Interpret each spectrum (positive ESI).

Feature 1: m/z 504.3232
0-25%: 319.1095 [C17H20O4P+], 485.3960, 487.2976 [C29H44O4P+ (NH3 lost)]
25-100%: 375.1721 [C21H28O4P+], 431.2344 [C25H36O4P+ (C4H11N lost)]
Tentative composition C29H47NO4P+. Observed at 338 s.
Chance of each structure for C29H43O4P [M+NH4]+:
- CC(C)(C)c1cc2c(c(C(C)(C)C)c1)OP(=O)(O)Oc1c(cc(C(C)(C)C)cc1C(C)(C)C)C2 (0.47)
- other (0.53)

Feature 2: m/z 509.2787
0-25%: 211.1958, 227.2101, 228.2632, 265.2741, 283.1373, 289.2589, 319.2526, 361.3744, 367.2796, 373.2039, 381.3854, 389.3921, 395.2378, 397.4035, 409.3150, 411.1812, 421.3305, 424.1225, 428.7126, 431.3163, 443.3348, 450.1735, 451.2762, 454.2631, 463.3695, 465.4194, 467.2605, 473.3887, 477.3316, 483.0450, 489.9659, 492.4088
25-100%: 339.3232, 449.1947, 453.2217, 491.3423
Composition C29H43NaO4P+; not identified further. This ion alone may not settle the call. Much of the strong signal is not assigned to this ion. Observed at 343 s.

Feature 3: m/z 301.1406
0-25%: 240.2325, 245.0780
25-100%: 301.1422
Tentative composition C16H22NaO4+. A better scan would help confirm this. Observed at 343 s.

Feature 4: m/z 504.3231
0-25%: 319.1091 [C17H20O4P+], 487.2974 [C29H44O4P+ (NH3 lost)]
25-100%: 375.1720 [C21H28O4P+], 431.2343 [C25H36O4P+ (C4H11N lost)]
Tentative composition C29H47NO4P+. Observed at 350 s.
Chance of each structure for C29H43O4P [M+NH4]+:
- CC(C)(C)c1cc2c(c(C(C)(C)C)c1)OP(=O)(O)Oc1c(cc(C(C)(C)C)cc1C(C)(C)C)C2 (0.47)
- other (0.53)

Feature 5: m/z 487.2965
0-25%: 319.1093 [C17H20O4P+], 431.2344 [C25H36O4P+ (C4H8 lost)]
25-100%: 375.1720 [C21H28O4P+]
Tentatively CC(C)(C)c1cc2c(c(C(C)(C)C)c1)OP(=O)(O)Oc1c(cc(C(C)(C)C)cc1C(C)(C)C)C2 (C29H43O4P, [M+H]+). Observed at 351 s.
Chance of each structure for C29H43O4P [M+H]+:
- CC(C)(C)c1cc2c(c(C(C)(C)C)c1)OP(=O)(O)Oc1c(cc(C(C)(C)C)cc1C(C)(C)C)C2 (0.53)
- CC(C)(C)c1ccc2c(C(C)(C)C)c1Cc1c(C(C)(C)C)ccc(c1C(C)(C)C)OP(=O)(O)O2 (0.04)
- COP1(=O)Oc2c(cc(C(C)(C)C)cc2C(C)(C)C)-c2cc(C(C)(C)C)cc(C(C)(C)C)c2O1 (0.04)
- CC(C)(C)c1cc2c(c(C(C)(C)C)c1)Cc1c(cc(C(C)(C)C)cc1C(C)(C)C)OP(=O)(O)O2 (0.04)
- other (0.35)

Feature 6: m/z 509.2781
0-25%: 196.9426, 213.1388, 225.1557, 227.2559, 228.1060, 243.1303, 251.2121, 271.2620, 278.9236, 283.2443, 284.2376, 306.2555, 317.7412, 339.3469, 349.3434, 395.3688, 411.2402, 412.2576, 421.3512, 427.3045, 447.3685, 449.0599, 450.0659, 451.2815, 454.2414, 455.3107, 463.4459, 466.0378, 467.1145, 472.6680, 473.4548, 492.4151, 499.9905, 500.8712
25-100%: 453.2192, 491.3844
Composition C29H43NaO4P+; not identified further. This ion alone may not settle the call. Observed at 354 s.

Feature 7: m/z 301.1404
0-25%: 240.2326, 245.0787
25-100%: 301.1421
Tentative composition C16H22NaO4+. A better scan would help confirm this. Observed at 355 s.

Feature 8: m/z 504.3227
0-25%: 319.1086 [C17H20O4P+], 487.2973 [C29H44O4P+ (NH3 lost)]
25-100%: 375.1720 [C21H28O4P+], 431.2343 [C25H36O4P+ (C4H11N lost)]
Tentative composition C29H47NO4P+. Observed at 360 s.
Chance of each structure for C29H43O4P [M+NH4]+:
- CC(C)(C)c1cc2c(c(C(C)(C)C)c1)OP(=O)(O)Oc1c(cc(C(C)(C)C)cc1C(C)(C)C)C2 (0.47)
- other (0.53)

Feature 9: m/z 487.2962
0-25%: 263.0466, 319.1093 [C17H20O4P+], 431.2344 [C25H36O4P+ (C4H8 lost)], 487.2978 [C29H44O4P+ (precursor)]
25-100%: 375.1721 [C21H28O4P+]
Tentatively CC(C)(C)c1cc2c(c(C(C)(C)C)c1)OP(=O)(O)Oc1c(cc(C(C)(C)C)cc1C(C)(C)C)C2 (C29H43O4P, [M+H]+). Class: Organic phosphoric acids and derivatives. Observed at 361 s.
Chance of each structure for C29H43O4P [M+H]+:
- CC(C)(C)c1cc2c(c(C(C)(C)C)c1)OP(=O)(O)Oc1c(cc(C(C)(C)C)cc1C(C)(C)C)C2 (0.54)
- CC(C)(C)c1ccc2c(C(C)(C)C)c1Cc1c(C(C)(C)C)ccc(c1C(C)(C)C)OP(=O)(O)O2 (0.04)
- COP1(=O)Oc2c(cc(C(C)(C)C)cc2C(C)(C)C)-c2cc(C(C)(C)C)cc(C(C)(C)C)c2O1 (0.04)
- CC(C)(C)c1cc2c(c(C(C)(C)C)c1)Cc1c(cc(C(C)(C)C)cc1C(C)(C)C)OP(=O)(O)O2 (0.04)
- other (0.34)

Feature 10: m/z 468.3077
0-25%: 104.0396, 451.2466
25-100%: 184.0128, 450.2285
Tentative composition C22H47NO7P+. Much of the strong signal is not assigned to this ion. Observed at 373 s.

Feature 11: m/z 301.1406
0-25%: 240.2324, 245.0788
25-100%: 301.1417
Composition C16H22NaO4+; not identified further. This ion alone may not settle the call. Observed at 378 s.

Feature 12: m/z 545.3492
0-25%: 104.1065, 124.9990, 164.9820, 167.9935, 185.0771, 189.0589, 211.0016, 227.0840, 326.2157, 338.8698, 347.9113, 425.2729, 437.4930, 449.0747, 485.1039, 503.1125, 527.3391, 527.3950, 545.3547 [C31H50N2O4P+ (precursor)]
25-100%: 184.0734 [C5H15NO4P+]
Tentative composition C31H50N2O4P+. This ion alone may not settle the call. Observed at 380 s.

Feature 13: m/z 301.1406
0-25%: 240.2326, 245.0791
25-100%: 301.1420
Composition C16H22NaO4+; not identified further. This ion alone may not settle the call. Observed at 387 s.

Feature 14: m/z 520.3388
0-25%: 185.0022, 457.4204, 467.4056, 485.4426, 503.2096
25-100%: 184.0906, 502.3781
Composition C26H51NO7P+; not identified further. A better scan would help confirm this. Much of the strong signal is not assigned to this ion. Observed at 396 s.

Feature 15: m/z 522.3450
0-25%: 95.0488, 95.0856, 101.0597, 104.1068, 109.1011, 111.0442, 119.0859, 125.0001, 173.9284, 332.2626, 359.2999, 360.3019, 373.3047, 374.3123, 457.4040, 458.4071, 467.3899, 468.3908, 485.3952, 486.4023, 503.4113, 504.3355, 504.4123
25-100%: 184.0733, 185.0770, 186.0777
Tentatively the lipid LPC 18:2 (C26H50NO7P, [M+H]+). The selected precursor is its M+2 isotope peak. Observed at 403 s.

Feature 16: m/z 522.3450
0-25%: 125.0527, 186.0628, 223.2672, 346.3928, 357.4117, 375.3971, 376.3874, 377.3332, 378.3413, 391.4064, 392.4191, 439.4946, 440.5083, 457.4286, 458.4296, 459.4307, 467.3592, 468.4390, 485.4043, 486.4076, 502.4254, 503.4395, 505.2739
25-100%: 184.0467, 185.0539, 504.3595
Tentative composition C26H51NO7P+. The selected precursor is its M+2 isotope peak. Observed at 403 s.

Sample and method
Organism: Homo sapiens
Instrument: LTQ Velos ETD
Sample: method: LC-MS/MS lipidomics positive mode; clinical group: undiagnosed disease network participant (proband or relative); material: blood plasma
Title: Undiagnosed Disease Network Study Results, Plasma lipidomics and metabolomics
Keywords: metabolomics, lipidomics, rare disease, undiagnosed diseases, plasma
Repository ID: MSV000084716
